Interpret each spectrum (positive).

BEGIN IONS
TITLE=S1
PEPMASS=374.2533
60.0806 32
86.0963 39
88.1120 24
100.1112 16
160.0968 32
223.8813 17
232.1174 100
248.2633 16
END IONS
Best ion formula, uncertain: C19H36NO6+. A better scan would help confirm this. The spectrum may be mixed. Elutes at 51 s. Collision energy 30.
Candidates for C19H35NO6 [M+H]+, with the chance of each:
  Dodecanedioylcarnitine, C[N+](C)(C)C(CCC(=O)[O-])OC(=O)CCCCCCCCCCC(=O)O 0.11
  not listed 0.89
Peak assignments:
  m/z 60.0806 C3H10N+
  m/z 86.0963 C5H12N+
  m/z 88.1120 C5H14N+
  m/z 100.1112 C6H14N+
  m/z 160.0968 C7H14NO3+
  m/z 232.1174 C10H18NO5+

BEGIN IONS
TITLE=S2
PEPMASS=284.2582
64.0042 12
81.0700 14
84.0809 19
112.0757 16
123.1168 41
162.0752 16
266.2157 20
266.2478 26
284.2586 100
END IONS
Best ion formula, uncertain: C17H34NO2+. The spectrum may be mixed. Elutes at 51 s. Collision energy 30.
Peak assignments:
  m/z 81.0700 C6H9+
  m/z 84.0809 C5H10N+
  m/z 112.0757 C6H10NO+
  m/z 123.1168 C9H15+
  m/z 266.2478 C17H32NO+ loss of H2O
  m/z 284.2586 precursor

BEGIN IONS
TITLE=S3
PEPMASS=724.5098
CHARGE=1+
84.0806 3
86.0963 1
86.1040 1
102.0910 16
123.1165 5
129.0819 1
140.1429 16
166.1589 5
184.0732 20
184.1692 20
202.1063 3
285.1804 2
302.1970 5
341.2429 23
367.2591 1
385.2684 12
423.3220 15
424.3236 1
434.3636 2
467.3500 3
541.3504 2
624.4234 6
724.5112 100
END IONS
Fragments with one fitting formula: 166.1589 C11H20N+, 140.1429 C9H18N+, 123.1165 C9H15+, 102.0910 C5H12NO+, 86.0963 C5H12N+, 84.0806 C5H10N+. No formula scored well. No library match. Elutes at 49 s. Collision energy 30.

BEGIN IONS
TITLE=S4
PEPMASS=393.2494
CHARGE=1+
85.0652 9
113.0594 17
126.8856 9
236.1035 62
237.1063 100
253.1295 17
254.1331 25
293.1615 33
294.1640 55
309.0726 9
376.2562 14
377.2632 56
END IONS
The ion is C20H33N4O4+. A better scan would help confirm this. Much of the strong signal is not assigned to this ion. Elutes at 51 s. Collision energy 30.

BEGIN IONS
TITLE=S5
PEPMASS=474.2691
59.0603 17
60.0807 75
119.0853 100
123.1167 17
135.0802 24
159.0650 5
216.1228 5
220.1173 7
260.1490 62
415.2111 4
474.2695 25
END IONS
Formula candidates: C23H40NO9+, score 0.73. Under C23H40NO9+: main product ions: 260.1490 C12H22NO5+, 220.1173 C9H18NO5+, 216.1228 C10H18NO4+, 159.0650 C7H11O4+, 135.0802 C9H11O+, 123.1167 C9H15+, 119.0853 C9H11+. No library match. The spectrum may be mixed. Elutes at 50 s. Collision energy 30.

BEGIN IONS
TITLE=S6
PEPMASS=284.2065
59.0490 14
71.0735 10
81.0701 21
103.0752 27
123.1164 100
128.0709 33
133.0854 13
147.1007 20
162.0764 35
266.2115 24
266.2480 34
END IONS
The ion is C12H30NO6+. A better scan would help confirm this. The spectrum may be mixed. Elutes at 49 s. Collision energy 30.
Peak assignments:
  m/z 59.0490 C3H7O+
  m/z 81.0701 C6H9+
  m/z 103.0752 C5H11O2+
  m/z 123.1164 C9H15+
  m/z 133.0854 C6H13O3+
  m/z 147.1007 C7H15O3+

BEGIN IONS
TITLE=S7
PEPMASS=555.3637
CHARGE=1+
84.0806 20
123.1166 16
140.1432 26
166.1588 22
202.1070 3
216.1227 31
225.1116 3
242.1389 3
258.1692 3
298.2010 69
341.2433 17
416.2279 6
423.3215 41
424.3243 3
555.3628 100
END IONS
C29H51N2O8+; most likely C29H50N2O8 as [M+H]+. No structure assigned. Elutes at 50 s. Collision energy 30.
Peak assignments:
  m/z 84.0806 C5H10N+
  m/z 123.1166 C9H15+
  m/z 140.1432 C9H18N+
  m/z 166.1588 C11H20N+
  m/z 202.1070 C9H16NO4+
  m/z 216.1227 C10H18NO4+
  m/z 225.1116 C12H17O4+
  m/z 242.1389 C12H20NO4+
  m/z 258.1692 C13H24NO4+
  m/z 298.2010 C16H28NO4+
  m/z 341.2433 C18H33N2O4+
  m/z 416.2279 C20H34NO8+
  m/z 423.3215 C24H43N2O4+
  m/z 555.3628 precursor

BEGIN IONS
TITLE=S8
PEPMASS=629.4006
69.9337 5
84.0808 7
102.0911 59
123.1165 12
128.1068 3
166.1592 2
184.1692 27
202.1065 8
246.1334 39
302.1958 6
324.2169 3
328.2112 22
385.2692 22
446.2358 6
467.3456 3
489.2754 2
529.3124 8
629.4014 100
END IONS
Best ion formula, uncertain: C32H57N2O10+. Elutes at 49 s. Collision energy 30.
Candidates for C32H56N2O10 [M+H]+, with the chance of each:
  CC1(C)CC(OC(=O)CCC(=O)OCCOC(=O)CCC(=O)OC2CC(C)(C)N(CCO)C(C)(C)C2)CC(C)(C)N1CCO (in silico) 0.14
  not listed 0.86
Peak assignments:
  m/z 84.0808 C5H10N+
  m/z 102.0911 C5H12NO+
  m/z 123.1165 C9H15+
  m/z 128.1068 C7H14NO+
  m/z 166.1592 C11H20N+
  m/z 184.1692 C11H22NO+
  m/z 202.1065 C9H16NO4+
  m/z 246.1334 C11H20NO5+
  m/z 302.1958 C15H28NO5+
  m/z 324.2169 C18H30NO4+
  m/z 328.2112 C17H30NO5+
  m/z 385.2692 C20H37N2O5+
  m/z 529.3124 C26H45N2O9+
  m/z 629.4014 precursor

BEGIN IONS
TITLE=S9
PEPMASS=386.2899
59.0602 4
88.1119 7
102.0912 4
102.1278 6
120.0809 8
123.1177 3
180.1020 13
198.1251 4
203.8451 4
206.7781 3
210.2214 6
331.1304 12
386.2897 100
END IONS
Best ion formula, uncertain: C21H40NO5+. Elutes at 49 s. Collision energy 30.
Peak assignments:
  m/z 88.1119 C5H14N+
  m/z 102.0912 C5H12NO+
  m/z 102.1278 C6H16N+
  m/z 120.0809 C8H10N+
  m/z 180.1020 C10H14NO2+
  m/z 210.2214 C14H28N+
  m/z 386.2897 precursor

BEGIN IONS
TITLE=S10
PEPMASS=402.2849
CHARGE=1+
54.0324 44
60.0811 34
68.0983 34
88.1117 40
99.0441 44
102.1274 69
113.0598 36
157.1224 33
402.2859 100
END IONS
Best ion formula, uncertain: C21H40NO6+. Elutes at 50 s. Collision energy 30.
Peak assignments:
  m/z 60.0811 C3H10N+
  m/z 88.1117 C5H14N+
  m/z 99.0441 C5H7O2+
  m/z 102.1274 C6H16N+
  m/z 113.0598 C6H9O2+
  m/z 157.1224 C9H17O2+
  m/z 402.2859 precursor

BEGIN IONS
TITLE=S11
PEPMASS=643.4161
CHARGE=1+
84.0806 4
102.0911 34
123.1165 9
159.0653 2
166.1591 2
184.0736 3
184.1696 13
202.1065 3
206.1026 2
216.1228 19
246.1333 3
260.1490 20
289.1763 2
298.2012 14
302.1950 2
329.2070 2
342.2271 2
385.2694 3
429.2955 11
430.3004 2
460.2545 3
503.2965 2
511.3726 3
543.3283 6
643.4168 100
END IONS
Formula candidates: C33H59N2O10+, score 0.60. Under C33H59N2O10+: assigned ions: 543.3283 C27H47N2O9+, 511.3726 C28H51N2O6+, 503.2965 C24H43N2O9+, 460.2545 C22H38NO9+, 429.2955 C22H41N2O6+, 385.2694 C20H37N2O5+, 342.2271 C18H32NO5+, 329.2070 C16H29N2O5+, 302.1950 C15H28NO5+, 298.2012 C16H28NO4+, 260.1490 C12H22NO5+, 246.1333 C11H20NO5+, 216.1228 C10H18NO4+, 206.1026 C8H16NO5+, 202.1065 C9H16NO4+, 184.1696 C11H22NO+, 166.1591 C11H20N+, 159.0653 C7H11O4+, 123.1165 C9H15+, 102.0911 C5H12NO+, 84.0806 C5H10N+. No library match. Elutes at 50 s. Collision energy 30.

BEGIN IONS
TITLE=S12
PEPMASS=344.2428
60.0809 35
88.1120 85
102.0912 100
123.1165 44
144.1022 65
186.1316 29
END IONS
Best ion formula, uncertain: C18H34NO5+. A better scan would help confirm this. The spectrum may be mixed. Elutes at 51 s. Collision energy 30.
Peak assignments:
  m/z 60.0809 C3H10N+
  m/z 88.1120 C5H14N+
  m/z 102.0912 C5H12NO+
  m/z 123.1165 C9H15+
  m/z 144.1022 C7H14NO2+

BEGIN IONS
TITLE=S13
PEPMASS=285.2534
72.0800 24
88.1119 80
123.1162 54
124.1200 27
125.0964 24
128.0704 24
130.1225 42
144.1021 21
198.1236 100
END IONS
Fragments with one fitting formula: 144.1021 C7H14NO2+, 130.1225 C7H16NO+, 128.0704 C6H10NO2+, 123.1162 C9H15+, 88.1119 C5H14N+. No formula scored well. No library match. The spectrum may be mixed. Elutes at 49 s. Collision energy 30.

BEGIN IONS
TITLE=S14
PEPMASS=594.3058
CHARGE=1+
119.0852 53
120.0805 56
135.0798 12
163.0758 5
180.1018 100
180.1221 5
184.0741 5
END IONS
Fragments with one fitting formula: 135.0798 C9H11O+, 120.0805 C8H10N+, 119.0852 C9H11+. Possible markers: 120.0805 (phenylalanine immonium). No formula scored well. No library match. Elutes at 50 s. Collision energy 30.

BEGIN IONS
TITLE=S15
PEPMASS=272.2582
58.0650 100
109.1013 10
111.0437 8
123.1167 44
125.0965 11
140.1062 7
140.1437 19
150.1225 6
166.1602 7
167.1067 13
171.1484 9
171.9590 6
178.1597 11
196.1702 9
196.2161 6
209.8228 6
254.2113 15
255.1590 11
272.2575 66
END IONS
C16H34NO2+; most likely C16H33NO2 as [M+H]+. No structure assigned. The spectrum may be mixed. Elutes at 50 s. Collision energy 30.
Peak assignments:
  m/z 58.0650 C3H8N+
  m/z 109.1013 C8H13+
  m/z 123.1167 C9H15+
  m/z 125.0965 C8H13O+
  m/z 140.1062 C8H14NO+
  m/z 140.1437 C9H18N+
  m/z 272.2575 precursor

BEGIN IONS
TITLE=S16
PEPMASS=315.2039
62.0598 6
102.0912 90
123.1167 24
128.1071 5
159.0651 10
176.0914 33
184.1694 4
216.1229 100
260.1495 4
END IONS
Fragments with one fitting formula: 123.1167 C9H15+, 102.0912 C5H12NO+, 62.0598 C2H8NO+. No formula scored well. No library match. The spectrum may be mixed. Elutes at 50 s. Collision energy 30.

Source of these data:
Organism or sample type: Caenorhabditis elegans
Instrument: Thermo Orbitrap ID-X Tribrid
Method: positive mode lipidomics, C18
Medium: NGM plates with OP50, 51 mM NaCl
Genotype: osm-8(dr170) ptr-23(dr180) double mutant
Material: whole worms (day 1 adults)
Time: day 1 adult
Sample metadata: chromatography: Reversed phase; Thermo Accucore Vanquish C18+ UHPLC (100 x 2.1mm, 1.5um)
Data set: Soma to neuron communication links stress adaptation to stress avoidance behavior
